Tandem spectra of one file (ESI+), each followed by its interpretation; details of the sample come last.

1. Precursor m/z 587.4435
57.0709 ... 100% C4H9+
69.9963 ... 84%
251.8993 ... 91%
336.0466 ... 87%
Identity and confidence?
Tentatively the lipid PA O-30:1 (C33H65O7P, [M+H-H2O]+). This scan alone may not settle the call. Estimated probability 0.66. tR 21.5 min.

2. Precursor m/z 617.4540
57.0706 ... 77% C4H9+
69.0706 ... 88% C5H9+
97.1009 ... 100% C7H13+
143.8443 ... 76%
159.8330 ... 91%
424.4046 ... 92%
Best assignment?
Ion formula probably C34H66O7P+. This scan alone may not settle the call. Estimated probability 0.69. tR 21.2 min.

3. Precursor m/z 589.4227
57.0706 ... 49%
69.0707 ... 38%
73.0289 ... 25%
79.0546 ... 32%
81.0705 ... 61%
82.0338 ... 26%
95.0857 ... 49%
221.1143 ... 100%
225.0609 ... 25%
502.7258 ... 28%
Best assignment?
Fragments with one fitting formula: 95.0857 C7H11+, 81.0705 C6H9+, 79.0546 C6H7+, 73.0289 C3H5O2+. tR 21.5 min.

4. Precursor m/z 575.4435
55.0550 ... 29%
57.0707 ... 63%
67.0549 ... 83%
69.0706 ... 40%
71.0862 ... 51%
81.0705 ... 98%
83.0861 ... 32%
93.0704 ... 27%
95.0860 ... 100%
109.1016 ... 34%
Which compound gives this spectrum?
Formula candidates: C32H64O6P+ (79% of fragment height). Top candidate: [M+H]+ of C32H63O6P. Under C32H64O6P+: fragments: 109.1016 C8H13+, 95.0860 C7H11+, 93.0704 C7H9+, 83.0861 C6H11+, 81.0705 C6H9+, 71.0862 C5H11+, 69.0706 C5H9+, 67.0549 C5H7+, 57.0707 C4H9+, 55.0550 C4H7+. tR 21.0 min.

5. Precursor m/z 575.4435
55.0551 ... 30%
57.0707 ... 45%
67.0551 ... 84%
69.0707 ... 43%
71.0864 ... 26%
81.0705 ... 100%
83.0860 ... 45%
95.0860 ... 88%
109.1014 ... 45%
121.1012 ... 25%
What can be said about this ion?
Fragments with one fitting formula: 121.1012 C9H13+, 109.1014 C8H13+, 95.0860 C7H11+, 83.0860 C6H11+, 81.0705 C6H9+. tR 21.1 min.

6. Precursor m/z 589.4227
57.0707 ... 54% C4H9+
67.0551 ... 40% C5H7+
69.0707 ... 71% C5H9+
81.0705 ... 57% C6H9+
83.0862 ... 55% C6H11+
95.0862 ... 81% C7H11+
97.1017 ... 44% C7H13+
109.1016 ... 45% C8H13+
121.1013 ... 54% C9H13+
221.1144 ... 100%
Identity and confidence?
Ion formula probably C32H62O7P+. This scan alone may not settle the call. Estimated probability 0.70. tR 21.4 min.

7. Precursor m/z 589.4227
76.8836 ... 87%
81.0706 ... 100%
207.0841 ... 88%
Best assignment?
Ion formula probably C32H62O7P+. This scan alone may not settle the call. tR 21.1 min.

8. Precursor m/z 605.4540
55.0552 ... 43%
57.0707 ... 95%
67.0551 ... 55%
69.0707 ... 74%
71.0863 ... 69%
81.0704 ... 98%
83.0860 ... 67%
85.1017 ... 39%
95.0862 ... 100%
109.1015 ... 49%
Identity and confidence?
Fragments with one fitting formula: 109.1015 C8H13+, 95.0862 C7H11+, 85.1017 C6H13+, 83.0860 C6H11+, 81.0704 C6H9+. tR 21.6 min.

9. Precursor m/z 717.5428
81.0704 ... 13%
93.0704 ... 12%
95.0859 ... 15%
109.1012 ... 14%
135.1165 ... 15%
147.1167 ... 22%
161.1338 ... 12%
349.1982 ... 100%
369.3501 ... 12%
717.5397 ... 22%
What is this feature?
Fragments with one fitting formula: 109.1012 C8H13+, 95.0859 C7H11+, 93.0704 C7H9+, 81.0704 C6H9+. tR 21.0 min.

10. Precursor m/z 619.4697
57.0706 ... 39% C4H9+
67.0550 ... 65% C5H7+
69.0706 ... 80% C5H9+
71.0863 ... 34% C5H11+
81.0704 ... 100% C6H9+
83.0860 ... 45% C6H11+
95.0858 ... 80% C7H11+
97.1013 ... 29% C7H13+
109.1010 ... 30% C8H13+
133.1006 ... 44%
What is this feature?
Tentatively the lipid PA O-31:1 (C34H67O7P, [M+H]+). This scan alone may not settle the call. Estimated probability 0.69. tR 21.0 min.

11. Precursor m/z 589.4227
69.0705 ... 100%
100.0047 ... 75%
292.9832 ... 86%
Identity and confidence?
Ion formula probably C32H62O7P+. This scan alone may not settle the call. tR 21.2 min.

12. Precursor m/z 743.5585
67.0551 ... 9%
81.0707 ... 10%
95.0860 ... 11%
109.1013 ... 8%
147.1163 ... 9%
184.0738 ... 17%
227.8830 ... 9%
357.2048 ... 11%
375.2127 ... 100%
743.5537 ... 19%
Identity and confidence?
Fragments with one fitting formula: 109.1013 C8H13+, 95.0860 C7H11+. tR 21.1 min.

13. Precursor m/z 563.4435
57.0707 ... 6% C4H9+
69.0707 ... 6% C5H9+
81.0704 ... 5% C6H9+
95.0860 ... 11% C7H11+
97.1017 ... 5% C7H13+
109.1016 ... 8% C8H13+
147.1169 ... 5% C11H15+
149.1325 ... 5% C11H17+
195.0990 ... 100% C9H16NaO3+
563.4443 ... 17% C36H60NaO3+ precursor
Identity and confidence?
Ion formula probably C36H60NaO3+. Estimated probability 0.61. tR 21.1 min.
Candidates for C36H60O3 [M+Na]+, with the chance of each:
- 0.34 CC(C)CCCC(C)C1CCC2C3CC=C4CC(OC(=O)CCCCCCCC=O)CCC4(C)C3CCC12C
- 0.07 CC(=O)CCCCCCC(=O)OC1CCC2(C)C(=CCC3C2CCC2(C)C(C(C)CCCC(C)C)CCC32)C1
- 0.59 not listed

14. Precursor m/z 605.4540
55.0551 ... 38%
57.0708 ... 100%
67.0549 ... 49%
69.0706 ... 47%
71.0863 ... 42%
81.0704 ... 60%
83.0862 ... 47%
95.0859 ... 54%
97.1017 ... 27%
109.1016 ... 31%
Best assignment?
Fragments with one fitting formula: 109.1016 C8H13+, 97.1017 C7H13+, 95.0859 C7H11+, 83.0862 C6H11+, 81.0704 C6H9+, 71.0863 C5H11+, 69.0706 C5H9+, 67.0549 C5H7+. tR 21.5 min.

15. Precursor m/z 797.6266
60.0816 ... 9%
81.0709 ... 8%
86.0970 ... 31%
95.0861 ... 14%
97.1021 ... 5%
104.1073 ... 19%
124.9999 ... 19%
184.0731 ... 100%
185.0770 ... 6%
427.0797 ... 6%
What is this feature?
Fragments with one fitting formula: 104.1073 C5H14NO+, 97.1021 C7H13+, 95.0861 C7H11+, 86.0970 C5H12N+. tR 21.6 min.

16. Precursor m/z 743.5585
81.0705 ... 15% C6H9+
95.0861 ... 18% C7H11+
161.1322 ... 13% C12H17+
184.0730 ... 15% C9H12O4+•
191.0680 ... 35% C9H12NaO3+
287.1250 ... 34%
357.2040 ... 15% C20H30NaO4+
375.2136 ... 100%
655.4717 ... 19% C42H64NaO4+ (C5H12O lost)
743.5575 ... 17% C47H76NaO5+ precursor
What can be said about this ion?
Ion formula probably C47H76NaO5+. Estimated probability 0.51. tR 21.2 min.

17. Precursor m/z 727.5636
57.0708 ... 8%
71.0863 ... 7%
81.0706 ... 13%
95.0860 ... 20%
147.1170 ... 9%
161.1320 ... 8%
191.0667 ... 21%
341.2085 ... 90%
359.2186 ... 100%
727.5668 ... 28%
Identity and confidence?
Ion formula probably C47H76NaO4+. tR 21.5 min.

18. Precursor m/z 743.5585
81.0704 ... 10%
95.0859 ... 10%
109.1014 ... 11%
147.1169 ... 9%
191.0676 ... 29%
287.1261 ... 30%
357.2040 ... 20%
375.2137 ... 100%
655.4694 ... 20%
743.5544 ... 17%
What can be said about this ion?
Ion formula probably C47H76NaO5+. tR 21.3 min.

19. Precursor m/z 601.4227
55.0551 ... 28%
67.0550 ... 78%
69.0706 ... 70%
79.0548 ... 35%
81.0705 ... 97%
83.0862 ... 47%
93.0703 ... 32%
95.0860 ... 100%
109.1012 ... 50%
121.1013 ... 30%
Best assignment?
Fragments with one fitting formula: 121.1013 C9H13+, 109.1012 C8H13+, 95.0860 C7H11+, 93.0703 C7H9+, 83.0862 C6H11+, 81.0705 C6H9+, 79.0548 C6H7+, 69.0706 C5H9+. tR 21.1 min.

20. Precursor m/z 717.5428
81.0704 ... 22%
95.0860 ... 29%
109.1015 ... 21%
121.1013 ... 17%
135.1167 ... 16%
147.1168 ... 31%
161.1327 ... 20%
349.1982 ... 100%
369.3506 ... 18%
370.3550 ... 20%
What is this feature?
Fragments with one fitting formula: 161.1327 C12H17+, 121.1013 C9H13+, 109.1015 C8H13+, 95.0860 C7H11+, 81.0704 C6H9+. tR 21.1 min.

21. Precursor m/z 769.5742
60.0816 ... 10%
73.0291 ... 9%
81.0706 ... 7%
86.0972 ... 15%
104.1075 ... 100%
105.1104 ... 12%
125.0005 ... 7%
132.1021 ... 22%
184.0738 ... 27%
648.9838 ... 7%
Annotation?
Fragments with one fitting formula: 132.1021 C6H14NO2+, 104.1075 C5H14NO+, 86.0972 C5H12N+, 81.0706 C6H9+, 73.0291 C3H5O2+. tR 21.1 min.

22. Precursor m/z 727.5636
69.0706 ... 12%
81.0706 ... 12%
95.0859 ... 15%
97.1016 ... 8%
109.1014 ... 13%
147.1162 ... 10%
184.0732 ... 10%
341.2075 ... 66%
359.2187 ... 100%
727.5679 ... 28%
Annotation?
Ion formula probably C47H76NaO4+. tR 21.6 min.

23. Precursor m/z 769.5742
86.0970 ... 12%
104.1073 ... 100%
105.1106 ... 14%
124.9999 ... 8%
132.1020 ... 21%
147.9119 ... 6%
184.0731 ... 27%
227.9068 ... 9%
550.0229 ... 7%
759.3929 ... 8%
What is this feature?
Fragments with one fitting formula: 132.1020 C6H14NO2+, 104.1073 C5H14NO+, 86.0970 C5H12N+. tR 21.0 min.

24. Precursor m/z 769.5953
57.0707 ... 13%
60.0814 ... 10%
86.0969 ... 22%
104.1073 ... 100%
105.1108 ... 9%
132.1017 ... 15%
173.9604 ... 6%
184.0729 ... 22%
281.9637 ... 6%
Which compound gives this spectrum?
Fragments with one fitting formula: 104.1073 C5H14NO+, 86.0969 C5H12N+, 60.0814 C3H10N+. tR 21.0 min.

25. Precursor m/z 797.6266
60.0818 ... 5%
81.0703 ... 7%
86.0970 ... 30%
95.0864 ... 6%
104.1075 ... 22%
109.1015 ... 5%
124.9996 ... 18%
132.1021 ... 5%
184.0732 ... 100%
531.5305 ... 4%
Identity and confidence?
Fragments with one fitting formula: 104.1075 C5H14NO+, 95.0864 C7H11+, 86.0970 C5H12N+, 81.0703 C6H9+. tR 21.5 min.

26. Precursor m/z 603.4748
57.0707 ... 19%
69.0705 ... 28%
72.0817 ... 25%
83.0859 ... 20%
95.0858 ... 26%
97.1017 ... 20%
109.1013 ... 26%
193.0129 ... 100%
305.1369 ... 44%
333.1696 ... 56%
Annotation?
Fragments with one fitting formula: 109.1013 C8H13+, 97.1017 C7H13+, 95.0858 C7H11+, 83.0859 C6H11+, 69.0705 C5H9+. tR 21.6 min.

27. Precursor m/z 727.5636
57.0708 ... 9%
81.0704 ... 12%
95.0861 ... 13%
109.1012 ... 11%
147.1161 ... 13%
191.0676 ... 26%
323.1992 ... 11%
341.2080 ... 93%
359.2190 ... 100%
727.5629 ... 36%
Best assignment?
Ion formula probably C47H76NaO4+. tR 21.3 min.

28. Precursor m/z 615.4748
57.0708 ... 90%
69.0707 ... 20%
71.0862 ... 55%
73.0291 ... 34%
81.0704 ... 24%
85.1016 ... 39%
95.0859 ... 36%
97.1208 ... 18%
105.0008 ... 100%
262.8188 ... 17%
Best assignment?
Fragments with one fitting formula: 95.0859 C7H11+, 85.1016 C6H13+, 81.0704 C6H9+, 73.0291 C3H5O2+, 71.0862 C5H11+. tR 21.2 min.

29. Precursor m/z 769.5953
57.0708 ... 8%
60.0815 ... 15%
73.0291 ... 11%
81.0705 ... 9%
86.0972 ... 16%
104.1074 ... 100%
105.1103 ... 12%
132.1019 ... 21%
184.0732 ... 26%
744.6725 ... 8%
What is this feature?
Fragments with one fitting formula: 104.1074 C5H14NO+, 86.0972 C5H12N+, 81.0705 C6H9+, 73.0291 C3H5O2+. tR 21.1 min.

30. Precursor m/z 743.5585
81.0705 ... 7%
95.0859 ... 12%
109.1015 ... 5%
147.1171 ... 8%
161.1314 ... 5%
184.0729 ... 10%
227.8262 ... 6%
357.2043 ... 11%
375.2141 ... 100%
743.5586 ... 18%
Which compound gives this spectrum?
Fragments with one fitting formula: 147.1171 C11H15+, 109.1015 C8H13+, 95.0859 C7H11+, 81.0705 C6H9+. tR 21.0 min.

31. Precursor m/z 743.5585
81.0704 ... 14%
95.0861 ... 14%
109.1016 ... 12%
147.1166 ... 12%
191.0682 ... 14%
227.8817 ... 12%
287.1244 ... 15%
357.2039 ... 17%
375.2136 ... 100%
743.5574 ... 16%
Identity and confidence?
Fragments with one fitting formula: 109.1016 C8H13+, 95.0861 C7H11+, 81.0704 C6H9+. tR 21.4 min.

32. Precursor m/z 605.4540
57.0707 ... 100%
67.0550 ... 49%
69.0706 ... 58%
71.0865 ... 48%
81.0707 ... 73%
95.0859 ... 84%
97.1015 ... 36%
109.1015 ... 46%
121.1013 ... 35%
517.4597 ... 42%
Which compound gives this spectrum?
Fragments with one fitting formula: 121.1013 C9H13+, 109.1015 C8H13+, 97.1015 C7H13+, 95.0859 C7H11+, 81.0707 C6H9+, 69.0706 C5H9+. tR 21.2 min.

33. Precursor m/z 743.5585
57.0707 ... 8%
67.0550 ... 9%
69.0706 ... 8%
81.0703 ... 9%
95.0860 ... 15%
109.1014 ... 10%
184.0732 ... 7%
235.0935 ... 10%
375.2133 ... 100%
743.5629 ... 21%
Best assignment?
Fragments with one fitting formula: 109.1014 C8H13+, 95.0860 C7H11+, 81.0703 C6H9+, 69.0706 C5H9+. tR 21.6 min.

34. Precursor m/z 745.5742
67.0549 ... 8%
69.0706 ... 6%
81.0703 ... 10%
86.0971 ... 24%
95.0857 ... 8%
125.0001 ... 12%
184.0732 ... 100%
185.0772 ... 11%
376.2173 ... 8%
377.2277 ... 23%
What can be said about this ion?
Fragments with one fitting formula: 95.0857 C7H11+, 86.0971 C5H12N+, 81.0703 C6H9+, 69.0706 C5H9+, 67.0549 C5H7+. tR 21.0 min.

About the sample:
Organism or sample type: Homo sapiens
Mass spectrometer: Q Exactive Plus
Study design: Blood plasma lipid extracts from lean non-diabetic, obese non-diabetic and obese type 2 diabetic individuals were profiled to identify and quantify oxidized complex lipids (epilipidome). The design compares three phenotype groups with about 50 individuals each.
Material: blood plasma
Extract: MTBE/methanol
Clinical group: lean, no diabetes
Study: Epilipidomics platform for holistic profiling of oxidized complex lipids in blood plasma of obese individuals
